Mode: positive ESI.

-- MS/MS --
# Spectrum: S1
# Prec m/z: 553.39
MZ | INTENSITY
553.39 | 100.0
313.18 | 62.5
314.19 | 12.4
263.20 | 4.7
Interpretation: Likely formula C30H58O5S ([M+Na]+, ion C30H58NaO5S+). Estimated probability 0.71. RT 5.8 min.
Chance of each structure for C30H58O5S [M+Na]+: Didodecyl 3,3'-sulphinylbispropionate, CCCCCCCCCCCCOC(=O)CC[S+]([O-])CCC(=O)OCCCCCCCCCCCC: 37%; something else: 63%

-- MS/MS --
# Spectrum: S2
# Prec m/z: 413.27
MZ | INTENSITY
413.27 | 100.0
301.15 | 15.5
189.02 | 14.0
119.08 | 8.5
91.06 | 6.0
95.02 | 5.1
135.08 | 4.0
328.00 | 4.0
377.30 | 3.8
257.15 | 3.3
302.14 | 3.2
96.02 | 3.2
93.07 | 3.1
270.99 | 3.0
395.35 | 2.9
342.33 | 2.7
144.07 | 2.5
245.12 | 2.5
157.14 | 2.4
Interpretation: The ion is C24H38NaO4+. A better scan would help confirm this. RT 5.2 min.

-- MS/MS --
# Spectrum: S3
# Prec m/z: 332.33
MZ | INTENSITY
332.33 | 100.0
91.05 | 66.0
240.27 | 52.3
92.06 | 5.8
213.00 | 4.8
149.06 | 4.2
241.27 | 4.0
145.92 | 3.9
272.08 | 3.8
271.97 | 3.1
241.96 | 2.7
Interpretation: [M]+ of C23H42N; probably Benzyl-dimethyl-tetradecylammonium, CCCCCCCCCCCCCC[N+](C)(C)Cc1ccccc1 or a near isomer. A better scan would help confirm this. Estimated probability 0.77. RT 4.0 min.
Chance of each structure: Benzyl-dimethyl-tetradecylammonium, CCCCCCCCCCCCCC[N+](C)(C)Cc1ccccc1 as [M]+: 42%; Piptamine(antibiotic), CCCCCCCCCCCCCCCN(C)Cc1ccccc1 as [M+H]+: 6%; N-benzylhexadecan-1-amine, CCCCCCCCCCCCCCCCNCc1ccccc1 as [M+H]+: 5%; something else: 47%

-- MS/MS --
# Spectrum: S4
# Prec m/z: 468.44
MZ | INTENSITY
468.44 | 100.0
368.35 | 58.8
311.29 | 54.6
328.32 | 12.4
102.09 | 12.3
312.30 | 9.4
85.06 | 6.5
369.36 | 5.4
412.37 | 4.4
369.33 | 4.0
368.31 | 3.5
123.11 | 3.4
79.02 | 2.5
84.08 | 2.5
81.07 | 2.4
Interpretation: [M+H]+ of C29H57NO3; a weak lead is CCCCCCCCCCCCCCCCCC(=O)OCCN1C(C)(C)CC(O)CC1(C)C or something close to it. Estimated probability 0.68. RT 4.3 min.
Chance of each structure for C29H57NO3 [M+H]+: CCCCCCCCCCCCCCCCCC(=O)OCCN1C(C)(C)CC(O)CC1(C)C: 68%; something else: 32%

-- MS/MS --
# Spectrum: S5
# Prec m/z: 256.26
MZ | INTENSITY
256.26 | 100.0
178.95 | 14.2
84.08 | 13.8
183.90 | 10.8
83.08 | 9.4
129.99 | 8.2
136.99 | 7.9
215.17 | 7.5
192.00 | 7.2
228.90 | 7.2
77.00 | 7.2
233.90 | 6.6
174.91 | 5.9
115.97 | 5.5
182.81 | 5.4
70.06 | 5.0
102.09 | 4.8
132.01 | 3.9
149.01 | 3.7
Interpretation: Best ion formula, uncertain: C16H34NO+. A better scan would help confirm this. RT 5.0 min.

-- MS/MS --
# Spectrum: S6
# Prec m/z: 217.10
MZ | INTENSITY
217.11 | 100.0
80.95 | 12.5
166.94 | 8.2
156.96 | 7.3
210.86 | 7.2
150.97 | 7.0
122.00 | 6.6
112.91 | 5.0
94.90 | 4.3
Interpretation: Likely inorganic or metal-containing ion. A better scan would help confirm this. Estimated probability 0.74. RT 5.9 min.

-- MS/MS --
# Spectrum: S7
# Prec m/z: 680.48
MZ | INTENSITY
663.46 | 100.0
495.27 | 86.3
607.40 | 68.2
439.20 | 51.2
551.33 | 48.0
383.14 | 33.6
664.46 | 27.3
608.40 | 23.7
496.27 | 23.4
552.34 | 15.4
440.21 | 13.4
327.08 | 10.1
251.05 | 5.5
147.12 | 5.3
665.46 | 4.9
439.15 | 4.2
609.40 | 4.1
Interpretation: [M+NH4]+ of C42H63O4P, probably Tris(2,4-di-tert-butylphenyl)phosphate, CC(C)(C)c1ccc(OP(=O)(Oc2ccc(C(C)(C)C)cc2C(C)(C)C)Oc2ccc(C(C)(C)C)cc2C(C)(C)C)c(C(C)(C)C)c1. Estimated probability 0.85. RT 6.9 min.
Chance of each structure for C42H63O4P [M+NH4]+: Tris(2,4-di-tert-butylphenyl)phosphate, CC(C)(C)c1ccc(OP(=O)(Oc2ccc(C(C)(C)C)cc2C(C)(C)C)Oc2ccc(C(C)(C)C)cc2C(C)(C)C)c(C(C)(C)C)c1: 85%; something else: 15%

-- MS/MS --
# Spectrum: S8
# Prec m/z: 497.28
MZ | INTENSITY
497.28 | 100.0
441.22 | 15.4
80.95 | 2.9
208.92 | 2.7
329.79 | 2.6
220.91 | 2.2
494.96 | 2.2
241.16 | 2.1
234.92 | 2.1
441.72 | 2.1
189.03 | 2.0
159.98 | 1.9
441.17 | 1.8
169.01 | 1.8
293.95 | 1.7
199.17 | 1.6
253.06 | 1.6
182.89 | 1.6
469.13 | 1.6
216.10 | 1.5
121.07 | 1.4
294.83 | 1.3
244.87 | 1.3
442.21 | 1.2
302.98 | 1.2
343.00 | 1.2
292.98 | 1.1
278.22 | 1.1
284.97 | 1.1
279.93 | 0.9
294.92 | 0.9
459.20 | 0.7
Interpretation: The ion is C28H43NaO4P+. This ion alone may not settle the call. RT 4.8 min.

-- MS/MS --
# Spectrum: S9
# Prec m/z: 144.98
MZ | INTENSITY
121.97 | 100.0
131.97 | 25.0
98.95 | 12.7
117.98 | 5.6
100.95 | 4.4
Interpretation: Likely inorganic or metal-containing ion. Estimated probability 0.80. RT 5.9 min.

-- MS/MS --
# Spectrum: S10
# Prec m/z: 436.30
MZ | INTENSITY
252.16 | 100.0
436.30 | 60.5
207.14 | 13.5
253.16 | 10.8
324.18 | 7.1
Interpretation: Best ion formula, uncertain: C23H43NNaO5+. Estimated probability 0.66. RT 4.9 min.

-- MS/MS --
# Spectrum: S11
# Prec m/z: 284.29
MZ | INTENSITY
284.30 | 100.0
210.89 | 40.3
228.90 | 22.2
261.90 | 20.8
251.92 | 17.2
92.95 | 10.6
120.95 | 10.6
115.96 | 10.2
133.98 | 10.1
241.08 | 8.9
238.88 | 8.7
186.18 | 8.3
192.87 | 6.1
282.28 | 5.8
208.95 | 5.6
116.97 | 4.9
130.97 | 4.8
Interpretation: Best ion formula, uncertain: C18H38NO+. A better scan would help confirm this. RT 5.4 min.

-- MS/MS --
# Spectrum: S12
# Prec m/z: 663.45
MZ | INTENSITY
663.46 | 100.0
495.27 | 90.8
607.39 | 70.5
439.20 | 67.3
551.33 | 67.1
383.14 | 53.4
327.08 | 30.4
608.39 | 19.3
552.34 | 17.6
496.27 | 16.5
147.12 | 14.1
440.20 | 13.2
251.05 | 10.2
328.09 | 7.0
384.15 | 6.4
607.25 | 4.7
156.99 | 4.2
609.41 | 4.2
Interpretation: [M+H]+ of C42H63O4P, probably Tris(2,4-di-tert-butylphenyl)phosphate, CC(C)(C)c1ccc(OP(=O)(Oc2ccc(C(C)(C)C)cc2C(C)(C)C)Oc2ccc(C(C)(C)C)cc2C(C)(C)C)c(C(C)(C)C)c1. Estimated probability 0.81. RT 6.9 min.
Chance of each structure for C42H63O4P [M+H]+: Tris(2,4-di-tert-butylphenyl)phosphate, CC(C)(C)c1ccc(OP(=O)(Oc2ccc(C(C)(C)C)cc2C(C)(C)C)Oc2ccc(C(C)(C)C)cc2C(C)(C)C)c(C(C)(C)C)c1: 81%; something else: 19%

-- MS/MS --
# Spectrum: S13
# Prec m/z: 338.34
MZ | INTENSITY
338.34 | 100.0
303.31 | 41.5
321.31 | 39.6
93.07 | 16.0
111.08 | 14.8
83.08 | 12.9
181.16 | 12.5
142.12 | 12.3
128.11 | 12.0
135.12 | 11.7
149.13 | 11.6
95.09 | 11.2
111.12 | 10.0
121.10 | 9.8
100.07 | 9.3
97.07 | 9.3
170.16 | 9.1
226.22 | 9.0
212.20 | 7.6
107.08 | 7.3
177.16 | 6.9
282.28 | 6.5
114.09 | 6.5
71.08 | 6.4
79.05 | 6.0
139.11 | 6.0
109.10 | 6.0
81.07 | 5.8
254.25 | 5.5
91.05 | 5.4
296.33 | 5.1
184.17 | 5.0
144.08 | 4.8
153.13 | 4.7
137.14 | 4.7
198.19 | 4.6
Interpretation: Tentatively the lipid FA 22:1 amide (C22H43NO, [M+H]+). Estimated probability 0.53. RT 5.3 min.

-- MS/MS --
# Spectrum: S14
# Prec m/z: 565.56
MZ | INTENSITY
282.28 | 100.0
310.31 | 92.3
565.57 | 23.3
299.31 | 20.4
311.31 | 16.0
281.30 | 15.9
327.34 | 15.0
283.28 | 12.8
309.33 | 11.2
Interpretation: [M+H]+ of C36H72N2O2; probably N-[2-(hexadecanoylamino)ethyl]octadecanamide, CCCCCCCCCCCCCCCCCC(=O)NCCNC(=O)CCCCCCCCCCCCCCC or a near isomer. Class: Fatty Acyls. Estimated probability 0.73. RT 5.6 min.
Chance of each structure for C36H72N2O2 [M+H]+: N-[2-(hexadecanoylamino)ethyl]octadecanamide, CCCCCCCCCCCCCCCCCC(=O)NCCNC(=O)CCCCCCCCCCCCCCC: 73%; something else: 27%

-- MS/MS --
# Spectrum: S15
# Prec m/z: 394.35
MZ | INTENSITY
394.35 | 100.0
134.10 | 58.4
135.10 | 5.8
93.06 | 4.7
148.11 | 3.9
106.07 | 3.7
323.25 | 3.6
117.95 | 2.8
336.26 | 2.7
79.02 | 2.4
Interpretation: Likely formula C28H43N ([M+H]+, ion C28H44N+). Class: Benzene and substituted derivatives. Estimated probability 0.93. RT 5.7 min.
Chance of each structure for C28H43N [M+H]+: DODPA, CC(C)(C)CC(C)(C)c1ccc(Nc2ccc(C(C)(C)CC(C)(C)C)cc2)cc1: 30%; CCCCCC(C)(C)c1ccc(Nc2ccc(C(C)(C)CCCCC)cc2)cc1: 11%; CCCC(C)C(C)(C)c1ccc(Nc2ccc(C(C)(C)C(C)CCC)cc2)cc1: 7%; CCC(C)(C)C(C)(C)c1ccc(Nc2ccc(C(C)(C)C(C)(C)CC)cc2)cc1: 3%; something else: 49%

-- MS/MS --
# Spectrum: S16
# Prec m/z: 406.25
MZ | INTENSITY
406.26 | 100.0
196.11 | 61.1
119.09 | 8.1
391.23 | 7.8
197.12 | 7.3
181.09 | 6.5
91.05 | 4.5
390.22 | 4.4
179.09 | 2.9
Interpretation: [M+H]+ of C30H31N, probably diAMS, CC(C)(c1ccccc1)c1ccc(Nc2ccc(C(C)(C)c3ccccc3)cc2)cc1. Estimated probability 0.80. RT 4.9 min.
Chance of each structure for C30H31N [M+H]+: diAMS, CC(C)(c1ccccc1)c1ccc(Nc2ccc(C(C)(C)c3ccccc3)cc2)cc1: 80%; something else: 20%

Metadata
Instrument: Maxis II HD Bruker q-TOF
Preparation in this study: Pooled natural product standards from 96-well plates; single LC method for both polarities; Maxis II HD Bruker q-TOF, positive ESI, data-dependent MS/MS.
Study design: A library of pure natural product standards isolated from various species was analyzed by untargeted LC-MS/MS in positive ion mode to build spectral libraries. of 96-well plates were pooled by column, and blank runs are included.
Run type: standard
Project: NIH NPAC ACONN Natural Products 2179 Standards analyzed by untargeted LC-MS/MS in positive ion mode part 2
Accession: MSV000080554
